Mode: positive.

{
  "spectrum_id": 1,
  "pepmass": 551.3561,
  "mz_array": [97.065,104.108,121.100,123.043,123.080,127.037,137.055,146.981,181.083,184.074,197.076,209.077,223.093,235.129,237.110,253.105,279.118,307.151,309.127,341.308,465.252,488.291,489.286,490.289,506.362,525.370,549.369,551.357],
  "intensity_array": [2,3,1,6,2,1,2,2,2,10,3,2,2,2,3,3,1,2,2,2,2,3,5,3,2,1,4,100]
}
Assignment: Fragments with one fitting formula: 104.108 C5H14NO+, 97.065 C6H9O+. Often a marker: 104.108 (choline); isomers are possible. No formula scored well. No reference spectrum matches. RT = 7.6 min

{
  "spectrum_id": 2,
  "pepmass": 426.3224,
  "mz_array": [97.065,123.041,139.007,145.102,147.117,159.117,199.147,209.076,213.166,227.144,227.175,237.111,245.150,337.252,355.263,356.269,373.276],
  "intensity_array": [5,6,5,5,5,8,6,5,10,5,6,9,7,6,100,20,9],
  "label": ["C6H9O+","","","C11H13+","C11H15+","C12H15+","","","","C16H19O+ loss of C8H25NO4","","","","C24H33O+ loss of H11NO4","C24H35O2+ loss of H9NO3","",""]
}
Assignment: [M+NH4]+ of C24H40O5; probably cholic acid, CC(CCC(=O)O)C1CCC2C3C(O)CC4CC(O)CCC4(C)C3CC(O)C12C or a near isomer. Likely class: Steroids and steroid derivatives. RT = 5.7 min.
Ranked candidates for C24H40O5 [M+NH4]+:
  cholic acid, CC(CCC(=O)O)C1CCC2C3C(O)CC4CC(O)CCC4(C)C3CC(O)C12C (0.17)
  1beta,3alpha,7alpha-Trihydroxy-5beta-cholan-24-oic Acid, CC(CCC(=O)O)C1CCC2C3C(O)CC4CC(O)CC(O)C4(C)C3CCC12C (0.05)
  CC(CCC(=O)O)C1CC(O)C2C3CCC4CC(O)CCC4(C)C3C(O)CC12C (0.05)
  avicholic acid, CC(CCC(=O)O)C1C(O)CC2C3C(O)CC4CC(O)CCC4(C)C3CCC21C (0.04)
  CC(CCC(=O)O)C1CCC2C3C(O)CC4CCC(O)CC4(C)C3CC(O)C12C (0.04)
  none of these (0.65)

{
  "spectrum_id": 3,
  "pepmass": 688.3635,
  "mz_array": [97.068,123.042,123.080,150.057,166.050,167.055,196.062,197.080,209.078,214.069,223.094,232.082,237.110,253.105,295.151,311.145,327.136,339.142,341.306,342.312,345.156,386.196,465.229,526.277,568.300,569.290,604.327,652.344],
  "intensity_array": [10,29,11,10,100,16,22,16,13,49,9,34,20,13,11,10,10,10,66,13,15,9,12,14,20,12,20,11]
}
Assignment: Mass differences fit 2 H2O to 652.344. No formula scored well. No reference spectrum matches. RT = 7.4 min

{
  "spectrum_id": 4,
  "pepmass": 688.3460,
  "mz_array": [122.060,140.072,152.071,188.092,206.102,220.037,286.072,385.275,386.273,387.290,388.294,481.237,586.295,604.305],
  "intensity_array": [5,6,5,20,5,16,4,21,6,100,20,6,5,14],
  "label": ["C7H8NO+","C7H10NO2+","C8H10NO2+","C8H14NO4+","C8H16NO5+","C7H11NO5P+","C15H12NO5+","C25H37O3+","","C25H39O3+","","C25H38O7P+","C32H45NO7P+ loss of CH10O5","C32H47NO8P+ loss of CH8O4"]
}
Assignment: [M+H]+ of C33H54NO12P; a weak lead is CCC=CCC=CCC=CCC=CCC=CCC=CCCC(=O)OC(CO)COP(=O)(O)OCCNCC1(O)OCC(O)C(O)C1O or something close to it. This scan alone may not settle the call. RT = 6.7 min.
Ranked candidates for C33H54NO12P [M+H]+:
  CCC=CCC=CCC=CCC=CCC=CCC=CCCC(=O)OC(CO)COP(=O)(O)OCCNCC1(O)OCC(O)C(O)C1O (0.27)
  CCC=CCC=CCC=CCC=CCC=CCC=CCCC(=O)OCC(O)COP(=O)(O)OCCNCC1(O)OCC(O)C(O)C1O (0.24)
  none of these (0.49)

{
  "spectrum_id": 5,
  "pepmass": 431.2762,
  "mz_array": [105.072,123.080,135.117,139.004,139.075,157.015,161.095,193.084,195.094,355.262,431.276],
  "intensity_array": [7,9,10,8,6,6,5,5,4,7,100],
  "label": ["","C8H11O+","C10H15+","","C8H11O2+","","","C9H14NaO3+","","C22H36NaO2+ loss of C2H4O3","C24H40NaO5+ (precursor)"]
}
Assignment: [M+Na]+ of C24H40O5; probably cholic acid, CC(CCC(=O)O)C1CCC2C3C(O)CC4CC(O)CCC4(C)C3CC(O)C12C or a near isomer. Likely class: Steroids and steroid derivatives. This ion alone may not settle the call. RT = 5.8 min

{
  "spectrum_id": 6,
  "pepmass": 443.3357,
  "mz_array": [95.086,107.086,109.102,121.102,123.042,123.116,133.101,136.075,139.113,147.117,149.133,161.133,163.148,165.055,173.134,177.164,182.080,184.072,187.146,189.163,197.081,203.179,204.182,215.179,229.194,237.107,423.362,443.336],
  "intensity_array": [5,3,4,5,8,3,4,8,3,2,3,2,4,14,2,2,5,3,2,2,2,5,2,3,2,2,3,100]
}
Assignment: Fragments with one fitting formula: 163.148 C12H19+, 161.133 C12H17+, 149.133 C11H17+, 147.117 C11H15+, 109.102 C8H13+, 107.086 C8H11+, 95.086 C7H11+. No formula scored well. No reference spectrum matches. RT = 7.8 min

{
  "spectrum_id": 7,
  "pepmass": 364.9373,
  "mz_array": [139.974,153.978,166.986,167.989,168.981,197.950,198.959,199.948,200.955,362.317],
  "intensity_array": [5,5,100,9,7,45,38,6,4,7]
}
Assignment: Reads as inorganic or metal-containing ion. RT = 8.0 min

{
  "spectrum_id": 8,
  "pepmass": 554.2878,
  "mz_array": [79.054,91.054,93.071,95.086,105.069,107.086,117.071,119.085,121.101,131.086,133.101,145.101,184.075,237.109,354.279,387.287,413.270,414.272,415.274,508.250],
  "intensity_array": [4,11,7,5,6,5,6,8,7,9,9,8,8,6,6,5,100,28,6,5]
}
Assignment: Mass differences fit C2H8NO4P to 413.270. Fragments with one fitting formula: 145.101 C11H13+, 133.101 C10H13+, 131.086 C10H11+, 121.101 C9H13+, 119.085 C9H11+, 107.086 C8H11+, 91.054 C7H7+. No formula scored well. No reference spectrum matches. RT = 7.0 min

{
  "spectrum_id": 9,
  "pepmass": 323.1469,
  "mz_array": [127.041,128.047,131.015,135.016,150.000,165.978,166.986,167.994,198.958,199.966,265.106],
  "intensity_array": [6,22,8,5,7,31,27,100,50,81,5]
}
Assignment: Tentative composition C15H24NaO6+. This spectrum alone may not be enough to confirm it. Much of the strong signal is not assigned to this ion. RT = 5.7 min

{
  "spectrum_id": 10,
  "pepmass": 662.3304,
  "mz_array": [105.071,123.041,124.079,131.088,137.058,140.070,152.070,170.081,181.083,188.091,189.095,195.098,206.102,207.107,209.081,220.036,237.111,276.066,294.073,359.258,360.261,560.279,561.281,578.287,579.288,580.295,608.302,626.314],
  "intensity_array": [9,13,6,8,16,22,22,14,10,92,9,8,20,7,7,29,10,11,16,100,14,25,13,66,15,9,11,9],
  "label": ["","","","","","","C8H10NO2+","C8H12NO3+","","C8H14NO4+","","","C8H16NO5+","","","C7H11NO5P+","","C17H10NO3+","","C23H35O3+","","C30H43NO7P+ loss of CH10O5","","C30H45NO8P+ loss of CH8O4","","","",""]
}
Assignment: Tentative composition C31H53NO12P+. RT = 6.4 min.
Ranked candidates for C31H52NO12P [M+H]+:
  CCC=CCC=CCC=CCC=CCC=CCCCC(=O)OCC(O)COP(=O)(O)OCCNCC1(O)OCC(O)C(O)C1O (in silico) (0.11)
  CCC=CCC=CCC=CCC=CCC=CCCCC(=O)OC(CO)COP(=O)(O)OCCNCC1(O)OCC(O)C(O)C1O (in silico) (0.05)
  none of these (0.84)

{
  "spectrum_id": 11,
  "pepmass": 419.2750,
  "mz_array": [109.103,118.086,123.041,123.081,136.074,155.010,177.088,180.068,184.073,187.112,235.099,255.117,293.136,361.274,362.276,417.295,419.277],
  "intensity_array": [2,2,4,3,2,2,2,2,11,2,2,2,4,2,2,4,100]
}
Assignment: Fragments with one fitting formula: 123.081 C8H11O+, 118.086 C5H12NO2+. No formula scored well. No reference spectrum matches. RT = 7.6 min

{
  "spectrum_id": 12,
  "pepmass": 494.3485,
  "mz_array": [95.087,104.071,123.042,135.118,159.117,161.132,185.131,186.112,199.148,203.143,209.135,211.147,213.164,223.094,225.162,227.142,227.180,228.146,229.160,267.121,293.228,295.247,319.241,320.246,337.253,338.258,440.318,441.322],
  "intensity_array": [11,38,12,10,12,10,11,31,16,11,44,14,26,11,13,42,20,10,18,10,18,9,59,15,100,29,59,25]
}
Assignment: Mass differences fit 3 H2O to 440.318. Fragments with one fitting formula: 159.117 C12H15+, 104.071 C4H10NO2+. No formula scored well. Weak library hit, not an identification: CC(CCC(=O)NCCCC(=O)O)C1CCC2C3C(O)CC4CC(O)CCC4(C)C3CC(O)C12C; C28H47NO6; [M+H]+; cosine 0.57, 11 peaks. RT = 5.8 min

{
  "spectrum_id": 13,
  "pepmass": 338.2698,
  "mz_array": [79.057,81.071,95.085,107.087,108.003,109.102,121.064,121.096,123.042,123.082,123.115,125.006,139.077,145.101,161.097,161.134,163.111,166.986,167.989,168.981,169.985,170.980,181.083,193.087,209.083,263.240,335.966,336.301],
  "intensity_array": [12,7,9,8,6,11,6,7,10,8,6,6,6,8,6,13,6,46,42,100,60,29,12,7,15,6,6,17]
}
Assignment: Tentative composition C20H36NO3+. Much of the strong signal is not assigned to this ion. RT = 7.7 min

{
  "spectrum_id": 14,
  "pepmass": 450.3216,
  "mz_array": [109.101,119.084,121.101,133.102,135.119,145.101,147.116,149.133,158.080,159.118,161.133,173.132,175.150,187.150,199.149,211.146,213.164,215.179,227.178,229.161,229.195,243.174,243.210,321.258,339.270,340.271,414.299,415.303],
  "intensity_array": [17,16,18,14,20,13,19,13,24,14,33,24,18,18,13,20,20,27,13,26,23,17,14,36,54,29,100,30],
  "label": ["C8H13+","","C9H13+","C10H13+","","C11H13+","C11H15+","C11H17+","","C12H15+","C12H17+","C13H17+","","","C15H19+","","C16H21+","","","","C17H25+","C17H23O+","C18H27+","C24H33+ loss of C2H11NO5","C24H35O+ loss of C2H9NO4","","",""]
}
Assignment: The ion is C26H44NO5+. Likely class: Steroids and steroid derivatives. RT = 5.5 min

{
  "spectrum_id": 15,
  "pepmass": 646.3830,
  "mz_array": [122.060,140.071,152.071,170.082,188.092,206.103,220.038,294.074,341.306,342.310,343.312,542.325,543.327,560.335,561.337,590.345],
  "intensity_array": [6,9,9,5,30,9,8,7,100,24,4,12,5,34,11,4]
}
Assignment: Fragments with one fitting formula: 152.071 C8H10NO2+, 140.071 C7H10NO2+, 122.060 C7H8NO+. No formula scored well. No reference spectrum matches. RT = 7.4 min

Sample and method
Source given for the study: food metagenome
Instrument: maXis
Preparation in this study: Ethanol extraction; C18 reversed-phase UHPLC; Bruker maXis Impact QTOF, positive polarity, LC-MS and LC-MS/MS.
Run details: material: food; extract: ethanol; method: C18 RP-UHPLC, maXis Impact, positive mode; food: Cow liver with onion; setting: Amazon food
Title: UrbanizationGradient Foods
